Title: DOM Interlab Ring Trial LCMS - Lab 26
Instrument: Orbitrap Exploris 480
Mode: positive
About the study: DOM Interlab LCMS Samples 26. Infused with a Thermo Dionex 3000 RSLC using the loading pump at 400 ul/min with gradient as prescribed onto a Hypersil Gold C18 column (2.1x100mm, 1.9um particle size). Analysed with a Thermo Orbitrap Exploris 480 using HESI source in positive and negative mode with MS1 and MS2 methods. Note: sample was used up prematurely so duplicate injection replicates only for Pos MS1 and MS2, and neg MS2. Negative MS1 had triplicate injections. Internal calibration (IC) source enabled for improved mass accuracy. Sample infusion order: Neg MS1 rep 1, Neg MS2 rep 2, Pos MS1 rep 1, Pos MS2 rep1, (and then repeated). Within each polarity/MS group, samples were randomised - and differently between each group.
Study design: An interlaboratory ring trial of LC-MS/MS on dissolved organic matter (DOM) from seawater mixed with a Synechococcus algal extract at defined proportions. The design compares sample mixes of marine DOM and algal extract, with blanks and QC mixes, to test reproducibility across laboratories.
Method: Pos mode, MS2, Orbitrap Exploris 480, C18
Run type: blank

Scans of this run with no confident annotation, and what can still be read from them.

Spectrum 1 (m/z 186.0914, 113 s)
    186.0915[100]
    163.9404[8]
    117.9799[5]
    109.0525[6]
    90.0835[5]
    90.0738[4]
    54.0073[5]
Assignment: Ion formula probably C12H12NO+.

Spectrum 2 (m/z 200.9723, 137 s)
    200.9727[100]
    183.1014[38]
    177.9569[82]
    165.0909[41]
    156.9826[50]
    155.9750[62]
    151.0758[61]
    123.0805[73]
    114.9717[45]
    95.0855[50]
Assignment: Reads as iron adduct ion (FeC5H7NO4+). (p = 0.69)

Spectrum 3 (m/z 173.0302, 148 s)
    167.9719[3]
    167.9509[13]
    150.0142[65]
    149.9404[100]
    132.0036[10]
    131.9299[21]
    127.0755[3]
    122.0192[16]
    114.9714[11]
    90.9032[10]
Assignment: Reads as inorganic or metal-containing ion. This scan alone may not settle the call. (p = 0.78)

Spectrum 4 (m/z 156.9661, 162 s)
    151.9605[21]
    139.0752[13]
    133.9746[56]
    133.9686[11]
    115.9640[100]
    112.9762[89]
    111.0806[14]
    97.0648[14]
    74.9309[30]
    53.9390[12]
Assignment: Reads as inorganic or metal-containing ion. (p = 0.80)

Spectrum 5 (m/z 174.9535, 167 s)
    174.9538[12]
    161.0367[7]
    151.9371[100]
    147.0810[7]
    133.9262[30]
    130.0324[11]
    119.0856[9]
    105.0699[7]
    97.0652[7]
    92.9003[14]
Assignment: Reads as inorganic or metal-containing ion. (p = 0.80)

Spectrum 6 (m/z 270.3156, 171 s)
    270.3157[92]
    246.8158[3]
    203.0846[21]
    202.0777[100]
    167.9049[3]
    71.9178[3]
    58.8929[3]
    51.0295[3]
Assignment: Ion formula probably C18H40N+. Some main peaks are unassigned, so the spectrum may be mixed.

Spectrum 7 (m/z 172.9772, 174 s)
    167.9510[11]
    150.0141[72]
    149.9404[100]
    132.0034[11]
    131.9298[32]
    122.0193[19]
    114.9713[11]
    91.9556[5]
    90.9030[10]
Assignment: Reads as inorganic or metal-containing ion. (p = 0.80)

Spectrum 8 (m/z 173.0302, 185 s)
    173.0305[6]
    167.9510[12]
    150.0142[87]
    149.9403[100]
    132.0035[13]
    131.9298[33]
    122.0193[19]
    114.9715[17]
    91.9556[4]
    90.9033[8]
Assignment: Reads as inorganic or metal-containing ion. This scan alone may not settle the call. (p = 0.78)

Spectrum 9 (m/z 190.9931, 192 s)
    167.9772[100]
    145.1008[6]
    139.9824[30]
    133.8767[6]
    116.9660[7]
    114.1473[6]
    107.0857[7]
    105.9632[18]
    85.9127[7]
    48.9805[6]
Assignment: Reads as inorganic or metal-containing ion. (p = 0.80)

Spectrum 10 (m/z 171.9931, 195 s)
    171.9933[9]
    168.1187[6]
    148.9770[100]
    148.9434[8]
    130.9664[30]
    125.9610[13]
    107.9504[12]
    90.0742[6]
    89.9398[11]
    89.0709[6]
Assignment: Reads as inorganic or metal-containing ion. (p = 0.80)

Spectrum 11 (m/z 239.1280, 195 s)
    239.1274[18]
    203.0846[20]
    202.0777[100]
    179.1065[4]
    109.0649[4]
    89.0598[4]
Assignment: Ion formula probably C13H19O4+. This spectrum alone may not be enough to confirm it. Some main peaks are unassigned, so the spectrum may be mixed.

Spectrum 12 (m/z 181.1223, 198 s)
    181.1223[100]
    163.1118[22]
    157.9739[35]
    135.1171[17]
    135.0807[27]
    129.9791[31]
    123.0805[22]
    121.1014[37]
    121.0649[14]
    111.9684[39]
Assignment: Likely formula C11H16O2 ([M+H]+, ion C11H17O2+). (p = 0.72).
Structure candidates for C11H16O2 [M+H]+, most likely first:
Dihydroactinidiolide, CC1(C)CCCC2(C)OC(=O)C=C12, p=0.18
not listed, p=0.82
Peak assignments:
121.0649 C8H9O+ (C3H8O lost)
121.1014 C9H13+ (C2H4O2 lost)
123.0805 C8H11O+ (C3H6O lost)
135.0807 C9H11O+ (C2H6O lost)
135.1171 C10H15+ (CH2O2 lost)
163.1118 C11H15O+ (H2O lost)
181.1223 precursor

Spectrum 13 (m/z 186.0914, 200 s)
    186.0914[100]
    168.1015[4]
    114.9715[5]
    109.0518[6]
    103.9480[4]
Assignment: Likely formula C12H11NO ([M+H]+, ion C12H12NO+).

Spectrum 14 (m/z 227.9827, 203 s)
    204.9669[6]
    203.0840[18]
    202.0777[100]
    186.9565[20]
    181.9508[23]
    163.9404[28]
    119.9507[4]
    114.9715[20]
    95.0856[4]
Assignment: Reads as inorganic or metal-containing ion. (p = 0.80)

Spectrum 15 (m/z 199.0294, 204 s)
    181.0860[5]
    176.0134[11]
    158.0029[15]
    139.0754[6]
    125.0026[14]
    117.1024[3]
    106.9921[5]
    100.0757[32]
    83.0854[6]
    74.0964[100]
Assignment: No formula scored well. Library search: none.

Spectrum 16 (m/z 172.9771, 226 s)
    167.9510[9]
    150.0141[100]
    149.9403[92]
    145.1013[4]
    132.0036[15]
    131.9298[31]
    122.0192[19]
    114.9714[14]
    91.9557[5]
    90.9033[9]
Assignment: Reads as inorganic or metal-containing ion. (p = 0.80)

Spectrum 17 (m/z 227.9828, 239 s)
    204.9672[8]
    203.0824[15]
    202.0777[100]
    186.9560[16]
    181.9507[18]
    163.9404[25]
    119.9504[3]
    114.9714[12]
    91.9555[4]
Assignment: Reads as inorganic or metal-containing ion. (p = 0.80)

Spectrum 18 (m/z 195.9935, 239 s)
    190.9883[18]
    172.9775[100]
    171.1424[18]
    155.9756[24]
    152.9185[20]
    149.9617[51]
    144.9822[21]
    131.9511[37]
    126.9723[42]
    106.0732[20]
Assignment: Reads as inorganic or metal-containing ion. (p = 0.80)

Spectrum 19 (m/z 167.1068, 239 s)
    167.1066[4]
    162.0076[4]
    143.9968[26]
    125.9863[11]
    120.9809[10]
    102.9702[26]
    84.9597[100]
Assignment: Ion formula probably C10H15O2+. Some main peaks are unassigned, so the spectrum may be mixed.

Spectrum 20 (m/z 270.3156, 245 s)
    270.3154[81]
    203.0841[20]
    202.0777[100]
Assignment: Ion formula probably C18H40N+. Some main peaks are unassigned, so the spectrum may be mixed.

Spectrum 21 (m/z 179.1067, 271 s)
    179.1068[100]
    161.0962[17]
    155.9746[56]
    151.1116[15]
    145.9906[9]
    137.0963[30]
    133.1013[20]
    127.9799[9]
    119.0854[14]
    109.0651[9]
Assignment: Ion formula C11H15O2+; adduct and structure open. (p = 0.99).
Peak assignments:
109.0651 C7H9O+ (C4H6O lost)
119.0854 C9H11+ (C2H4O2 lost)
133.1013 C10H13+ (CH2O2 lost)
137.0963 C9H13O+ (C2H2O lost)
151.1116 C10H15O+ (CO lost)
161.0962 C11H13O+ (H2O lost)
179.1068 precursor

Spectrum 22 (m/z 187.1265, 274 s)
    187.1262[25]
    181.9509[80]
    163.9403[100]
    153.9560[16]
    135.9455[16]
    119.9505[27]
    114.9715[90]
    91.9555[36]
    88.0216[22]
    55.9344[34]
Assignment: Ion formula probably C9H19N2S+. This spectrum alone may not be enough to confirm it. Some main peaks are unassigned, so the spectrum may be mixed.

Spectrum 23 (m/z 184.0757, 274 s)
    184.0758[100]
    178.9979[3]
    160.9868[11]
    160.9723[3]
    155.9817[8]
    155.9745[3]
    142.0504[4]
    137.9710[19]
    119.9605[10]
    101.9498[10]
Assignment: Reads as inorganic or metal-containing ion. (p = 0.80)

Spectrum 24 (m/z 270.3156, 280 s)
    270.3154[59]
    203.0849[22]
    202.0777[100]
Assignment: Ion formula probably C18H40N+. Some main peaks are unassigned, so the spectrum may be mixed.

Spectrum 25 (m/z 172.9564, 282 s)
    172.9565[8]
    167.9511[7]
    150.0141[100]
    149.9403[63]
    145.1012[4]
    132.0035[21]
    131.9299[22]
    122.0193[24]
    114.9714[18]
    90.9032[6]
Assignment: Reads as inorganic or metal-containing ion. (p = 0.80)

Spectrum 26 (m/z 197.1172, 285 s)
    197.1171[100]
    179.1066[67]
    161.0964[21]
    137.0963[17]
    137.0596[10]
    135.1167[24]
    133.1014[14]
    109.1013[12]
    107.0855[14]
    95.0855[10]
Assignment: Tentatively Loliolide, CC1(C)CC(O)CC2(C)OC(=O)C=C12 (C11H16O3, [M+H]+). Class: Benzofurans. (p = 0.62).
Structure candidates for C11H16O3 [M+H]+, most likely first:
Loliolide, CC1(C)CC(O)CC2(C)OC(=O)C=C12, p=0.62
not listed, p=0.38
Peak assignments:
95.0855 C7H11+
107.0855 C8H11+ (C3H6O3 lost)
109.1013 C8H13+ (C3H4O3 lost)
133.1014 C10H13+ (CH2O2 + H2O lost)
135.1167 C10H15+ (CH2O3 lost)
137.0596 C8H9O2+ (C3H8O lost)
137.0963 C9H13O+ (C2H4O2 lost)
161.0964 C11H13O+ (2 H2O lost)
179.1066 C11H15O2+ (H2O lost)
197.1171 precursor

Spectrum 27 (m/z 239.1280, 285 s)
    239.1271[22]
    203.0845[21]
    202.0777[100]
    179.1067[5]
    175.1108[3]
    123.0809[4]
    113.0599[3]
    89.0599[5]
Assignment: Ion formula C13H19O4+; adduct and structure open. This scan alone may not settle the call. Some main peaks are unassigned, so the spectrum may be mixed.

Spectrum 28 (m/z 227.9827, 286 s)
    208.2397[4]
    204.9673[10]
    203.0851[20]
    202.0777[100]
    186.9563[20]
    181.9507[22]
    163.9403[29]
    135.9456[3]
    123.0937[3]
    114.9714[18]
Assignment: Reads as inorganic or metal-containing ion. (p = 0.80)

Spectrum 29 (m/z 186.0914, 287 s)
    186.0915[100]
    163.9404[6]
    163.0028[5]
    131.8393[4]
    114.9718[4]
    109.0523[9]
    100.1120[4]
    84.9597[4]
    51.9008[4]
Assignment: Likely formula C12H11NO ([M+H]+, ion C12H12NO+).

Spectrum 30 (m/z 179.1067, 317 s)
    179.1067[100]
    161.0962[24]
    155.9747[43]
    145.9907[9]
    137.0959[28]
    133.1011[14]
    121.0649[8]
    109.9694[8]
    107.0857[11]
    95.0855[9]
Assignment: Ion formula C11H15O2+; adduct and structure open. This scan alone may not settle the call. (p = 0.97).
Peak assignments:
95.0855 C7H11+ (C4H4O2 lost)
107.0857 C8H11+ (C3H4O2 lost)
121.0649 C8H9O+ (C3H6O lost)
133.1011 C10H13+ (CH2O2 lost)
137.0959 C9H13O+ (C2H2O lost)
161.0962 C11H13O+ (H2O lost)
179.1067 precursor

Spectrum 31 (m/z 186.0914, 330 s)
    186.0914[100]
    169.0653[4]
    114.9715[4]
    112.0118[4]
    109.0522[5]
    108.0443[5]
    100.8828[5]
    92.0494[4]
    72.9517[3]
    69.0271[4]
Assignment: [M+H]+ of C12H11NO; a weak lead is 4-Hydroxydiphenylamine, Oc1ccc(Nc2ccccc2)cc1 or something close to it.

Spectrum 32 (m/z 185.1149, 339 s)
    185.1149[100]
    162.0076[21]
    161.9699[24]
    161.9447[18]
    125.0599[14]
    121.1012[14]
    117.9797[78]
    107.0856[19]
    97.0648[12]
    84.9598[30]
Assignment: No formula scored well. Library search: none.

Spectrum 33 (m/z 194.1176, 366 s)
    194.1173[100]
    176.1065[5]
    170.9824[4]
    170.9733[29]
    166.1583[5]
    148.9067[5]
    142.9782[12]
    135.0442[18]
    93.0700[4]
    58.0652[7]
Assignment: Likely formula C11H15NO2 ([M+H]+, ion C11H16NO2+).

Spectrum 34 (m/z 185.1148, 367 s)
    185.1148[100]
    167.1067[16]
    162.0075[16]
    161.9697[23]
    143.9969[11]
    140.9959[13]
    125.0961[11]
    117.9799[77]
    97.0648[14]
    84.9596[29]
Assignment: No formula scored well. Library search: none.
